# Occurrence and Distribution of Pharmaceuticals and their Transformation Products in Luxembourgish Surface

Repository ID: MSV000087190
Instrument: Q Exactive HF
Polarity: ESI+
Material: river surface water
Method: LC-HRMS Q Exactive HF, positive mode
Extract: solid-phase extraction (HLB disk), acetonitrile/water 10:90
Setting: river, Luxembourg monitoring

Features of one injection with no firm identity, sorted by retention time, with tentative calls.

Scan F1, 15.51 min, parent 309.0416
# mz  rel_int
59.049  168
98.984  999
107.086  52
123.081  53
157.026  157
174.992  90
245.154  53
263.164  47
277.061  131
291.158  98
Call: By mass alone: 123.081 C8H11O+, 107.086 C8H11+, 59.049 C3H7O+. Formula: undetermined. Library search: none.

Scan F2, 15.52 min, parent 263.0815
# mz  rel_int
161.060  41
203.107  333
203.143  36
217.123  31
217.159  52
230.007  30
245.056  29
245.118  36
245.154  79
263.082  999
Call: Best ion formula, uncertain: C16H11N2O2+. The call may need more than this one scan.

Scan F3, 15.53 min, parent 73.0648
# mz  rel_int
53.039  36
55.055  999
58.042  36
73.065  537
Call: C4H9O+; most likely C4H8O as [M+H]+. No structure assigned. Likely class: Organooxygen compounds. Confidence 0.95.
Candidates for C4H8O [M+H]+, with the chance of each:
  Butanone, CCC(C)=O, p=47%
  2-methylpropanal, CC(C)C=O, p=11%
  something else, p=42%
Assigned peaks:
  73.065 = C4H9O+ (precursor)
  55.055 = C4H7+

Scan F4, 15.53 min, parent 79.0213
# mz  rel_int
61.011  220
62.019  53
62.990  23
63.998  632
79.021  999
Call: Dimethyl sulfoxide, C[S+](C)[O-]; C2H6OS, [M+H]+. No standard was run. Confidence 0.90.
Candidates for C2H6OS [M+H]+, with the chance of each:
  Dimethyl sulfoxide, C[S+](C)[O-], p=90%
  something else, p=10%
Assigned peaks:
  79.021 = C2H7OS+ (precursor)
  61.011 = C2H5S+

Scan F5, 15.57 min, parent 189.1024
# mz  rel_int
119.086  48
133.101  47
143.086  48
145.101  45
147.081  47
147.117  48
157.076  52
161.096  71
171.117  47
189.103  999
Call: Best ion formula, uncertain: C11H13N2O+.

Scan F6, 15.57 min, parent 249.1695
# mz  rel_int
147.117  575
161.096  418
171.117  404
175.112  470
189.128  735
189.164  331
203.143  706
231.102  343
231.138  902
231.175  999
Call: Best ion formula, uncertain: C12H25O5+. The call may need more than this one scan.

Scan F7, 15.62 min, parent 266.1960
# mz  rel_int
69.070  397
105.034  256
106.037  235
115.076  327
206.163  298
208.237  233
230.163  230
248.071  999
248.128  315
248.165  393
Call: Formula: undetermined. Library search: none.

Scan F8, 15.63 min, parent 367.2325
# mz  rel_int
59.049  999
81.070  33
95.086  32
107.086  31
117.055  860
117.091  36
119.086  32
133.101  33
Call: Best ion formula, uncertain: C17H35O8+. Confidence 0.51.
Assigned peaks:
  117.055 = C5H9O3+
  59.049 = C3H7O+

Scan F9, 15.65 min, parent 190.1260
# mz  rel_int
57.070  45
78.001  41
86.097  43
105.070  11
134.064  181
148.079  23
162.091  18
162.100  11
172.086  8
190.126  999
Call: C9H20NOS+; most likely C9H19NOS as [M+H]+. No structure assigned. Confidence 0.85.
Assigned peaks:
  190.126 = C9H20NOS+ (precursor)
  148.079 = C6H14NOS+
  134.064 = C5H12NOS+
  86.097 = C5H12N+
  78.001 = CH4NOS+
  57.070 = C4H9+

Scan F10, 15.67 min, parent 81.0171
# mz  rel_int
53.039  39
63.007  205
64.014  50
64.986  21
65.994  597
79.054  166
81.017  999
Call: Precursor loses H2O to 63.007. Formula: undetermined. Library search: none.

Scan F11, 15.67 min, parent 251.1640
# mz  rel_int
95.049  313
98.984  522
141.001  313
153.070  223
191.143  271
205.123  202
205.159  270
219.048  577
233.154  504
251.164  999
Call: C15H23O3+; most likely C15H22O3 as [M+H]+. No structure assigned. Confidence 0.92.
Assigned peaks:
  251.164 = C15H23O3+ (precursor)
  233.154 = C15H21O2+
  205.159 = C14H21O+
  205.123 = C13H17O2+
  191.143 = C13H19O+
  153.070 = C12H9+
  95.049 = C6H7O+

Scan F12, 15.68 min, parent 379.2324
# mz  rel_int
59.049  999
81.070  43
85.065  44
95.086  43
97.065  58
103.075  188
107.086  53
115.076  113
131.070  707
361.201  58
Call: Best ion formula, uncertain: C18H35O8+. This ion alone may not settle the call. Confidence 0.87.
Assigned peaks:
  131.070 = C6H11O3+
  115.076 = C6H11O2+
  107.086 = C8H11+
  103.075 = C5H11O2+
  97.065 = C6H9O+
  95.086 = C7H11+
  85.065 = C5H9O+
  81.070 = C6H9+
  59.049 = C3H7O+

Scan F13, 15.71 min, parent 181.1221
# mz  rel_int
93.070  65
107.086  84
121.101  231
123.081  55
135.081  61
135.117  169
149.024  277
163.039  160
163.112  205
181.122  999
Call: The ion is C11H17O2+. Confidence 0.99.
Assigned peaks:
  181.122 = C11H17O2+ (precursor)
  163.112 = C11H15O+
  135.117 = C10H15+
  135.081 = C9H11O+
  123.081 = C8H11O+
  121.101 = C9H13+
  107.086 = C8H11+
  93.070 = C7H9+

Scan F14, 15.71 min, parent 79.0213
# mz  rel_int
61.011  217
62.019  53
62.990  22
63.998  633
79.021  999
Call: Dimethyl sulfoxide, C[S+](C)[O-]; C2H6OS, [M+H]+. No standard was run. Confidence 0.90.
Candidates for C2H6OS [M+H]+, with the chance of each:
  Dimethyl sulfoxide, C[S+](C)[O-], p=90%
  something else, p=10%
Assigned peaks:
  79.021 = C2H7OS+ (precursor)
  61.011 = C2H5S+

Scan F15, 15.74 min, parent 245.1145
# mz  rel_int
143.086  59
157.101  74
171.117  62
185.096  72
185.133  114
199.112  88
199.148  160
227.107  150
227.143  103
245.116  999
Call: The ion is C13H18NaO3+. This ion alone may not settle the call.

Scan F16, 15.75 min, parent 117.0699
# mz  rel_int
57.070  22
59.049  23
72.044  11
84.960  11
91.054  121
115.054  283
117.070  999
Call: The ion is C9H9+.

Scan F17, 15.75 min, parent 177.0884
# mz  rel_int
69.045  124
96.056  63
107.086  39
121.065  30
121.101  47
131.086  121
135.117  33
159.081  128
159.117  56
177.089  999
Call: Best ion formula, uncertain: C7H9N6+. A better scan would help confirm this.

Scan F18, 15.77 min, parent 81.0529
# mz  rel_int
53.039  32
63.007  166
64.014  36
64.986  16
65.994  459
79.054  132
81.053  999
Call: Best ion formula, uncertain: C5H6N+. What was isolated is the M+1 isotope of that ion.

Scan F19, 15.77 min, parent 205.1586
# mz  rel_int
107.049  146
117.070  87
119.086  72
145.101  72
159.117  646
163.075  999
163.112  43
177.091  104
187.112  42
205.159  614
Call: The ion is C14H21O+.

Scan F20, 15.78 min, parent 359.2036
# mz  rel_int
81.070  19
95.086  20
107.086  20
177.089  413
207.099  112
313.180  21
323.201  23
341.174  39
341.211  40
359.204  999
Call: The ion is C14H27N6O5+. A better scan would help confirm this. Confidence 0.95.
Candidates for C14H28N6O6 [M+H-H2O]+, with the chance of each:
  COCN(CO)c1nc(N(COC)COC)nc(N(COC)COC)n1, p=30%
  something else, p=70%
Assigned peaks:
  359.204 = C14H27N6O5+ (precursor)
  177.089 = C7H9N6+
  107.086 = C8H11+
  95.086 = C7H11+
  81.070 = C6H9+

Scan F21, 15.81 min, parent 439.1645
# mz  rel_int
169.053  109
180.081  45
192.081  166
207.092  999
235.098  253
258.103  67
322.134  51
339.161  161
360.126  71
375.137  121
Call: Tentatively CC(O)CCc1nc(Cl)c(CO)n1Cc1ccc(-c2ccccc2-c2nn[nH]n2)cc1 or a related isomer (C22H23ClN6O2, [M+H]+). Confidence 0.52.
Candidates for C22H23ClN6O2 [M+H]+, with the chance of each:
  CC(O)CCc1nc(Cl)c(CO)n1Cc1ccc(-c2ccccc2-c2nn[nH]n2)cc1, p=23%
  CCCC(O)c1nc(Cl)c(CO)n1Cc1ccc(-c2ccccc2-c2nn[nH]n2)cc1, p=6%
  something else, p=71%
Assigned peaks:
  339.161 = C22H19N4+
  258.103 = C17H12N3+
  235.098 = C14H11N4+
  207.092 = C14H11N2+
  192.081 = C14H10N+
  180.081 = C13H10N+
  169.053 = C8H10ClN2+

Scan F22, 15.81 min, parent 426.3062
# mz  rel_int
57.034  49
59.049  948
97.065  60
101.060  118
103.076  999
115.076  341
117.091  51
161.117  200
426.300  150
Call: C20H44NO8+; most likely C20H40O8 as [M+NH4]+. No structure assigned. Confidence 0.82.
Assigned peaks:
  161.117 = C8H17O3+
  117.091 = C6H13O2+
  115.076 = C6H11O2+
  103.076 = C5H11O2+
  101.060 = C5H9O2+
  97.065 = C6H9O+
  59.049 = C3H7O+
  57.034 = C3H5O+

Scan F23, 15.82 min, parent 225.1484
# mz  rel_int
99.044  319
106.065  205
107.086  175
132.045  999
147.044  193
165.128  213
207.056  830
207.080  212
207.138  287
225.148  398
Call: The ion is C13H21O3+. A better scan would help confirm this.

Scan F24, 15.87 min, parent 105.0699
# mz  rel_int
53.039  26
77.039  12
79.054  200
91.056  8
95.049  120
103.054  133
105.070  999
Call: The ion is C8H9+.

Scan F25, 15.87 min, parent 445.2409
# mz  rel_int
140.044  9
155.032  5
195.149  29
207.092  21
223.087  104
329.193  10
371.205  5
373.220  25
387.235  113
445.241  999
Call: Best ion formula, uncertain: C20H38NaO9+. This ion alone may not settle the call.

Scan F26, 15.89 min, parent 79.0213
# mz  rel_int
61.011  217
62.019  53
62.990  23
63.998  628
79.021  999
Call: Dimethyl sulfoxide, C[S+](C)[O-]; C2H6OS, [M+H]+. No standard was run. Confidence 0.90.
Candidates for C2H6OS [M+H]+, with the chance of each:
  Dimethyl sulfoxide, C[S+](C)[O-], p=90%
  something else, p=10%
Assigned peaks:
  79.021 = C2H7OS+ (precursor)
  61.011 = C2H5S+

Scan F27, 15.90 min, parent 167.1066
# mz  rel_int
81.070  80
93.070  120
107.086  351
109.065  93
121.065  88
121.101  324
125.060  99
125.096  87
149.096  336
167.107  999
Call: C10H15O2+; most likely C10H14O2 as [M+H]+. No structure assigned. Confidence 0.79.
Assigned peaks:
  167.107 = C10H15O2+ (precursor)
  149.096 = C10H13O+
  125.096 = C8H13O+
  125.060 = C7H9O2+
  121.101 = C9H13+
  121.065 = C8H9O+
  109.065 = C7H9O+
  107.086 = C8H11+
  93.070 = C7H9+
  81.070 = C6H9+

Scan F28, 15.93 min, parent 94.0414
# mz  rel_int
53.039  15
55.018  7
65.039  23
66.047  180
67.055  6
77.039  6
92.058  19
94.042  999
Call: Precursor loses CO to 66.047. By mass alone: 65.039 C5H5+, 53.039 C4H5+. Formula: undetermined. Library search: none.

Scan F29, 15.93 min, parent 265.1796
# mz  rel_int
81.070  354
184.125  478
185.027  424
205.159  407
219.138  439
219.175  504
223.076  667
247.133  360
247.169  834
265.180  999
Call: C16H25O3+; most likely C16H24O3 as [M+H]+. No structure assigned. Confidence 0.72.
Assigned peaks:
  265.180 = C16H25O3+ (precursor)
  247.169 = C16H23O2+
  219.175 = C15H23O+
  219.138 = C14H19O2+
  205.159 = C14H21O+
  184.125 = C14H16+•
  81.070 = C6H9+

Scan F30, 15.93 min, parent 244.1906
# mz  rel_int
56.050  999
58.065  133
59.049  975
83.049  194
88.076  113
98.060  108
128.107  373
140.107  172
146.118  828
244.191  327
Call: [M+H]+ of C13H25NO3; best candidate, uncertain: CC(C)(O)CON1C(C)(C)CC(=O)CC1(C)C. Confidence 0.62.
Candidates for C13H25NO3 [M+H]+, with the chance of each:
  CC(C)(O)CON1C(C)(C)CC(=O)CC1(C)C, p=62%
  CC(C)(O)CON1CCC(=O)C(C)(C)C1(C)C, p=7%
  something else, p=31%
Assigned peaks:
  244.191 = C13H26NO3+ (precursor)
  146.118 = C7H16NO2+
  140.107 = C8H14NO+
  128.107 = C7H14NO+
  98.060 = C5H8NO+
  88.076 = C4H10NO+
  83.049 = C5H7O+
  59.049 = C3H7O+
  58.065 = C3H8N+
  56.050 = C3H6N+
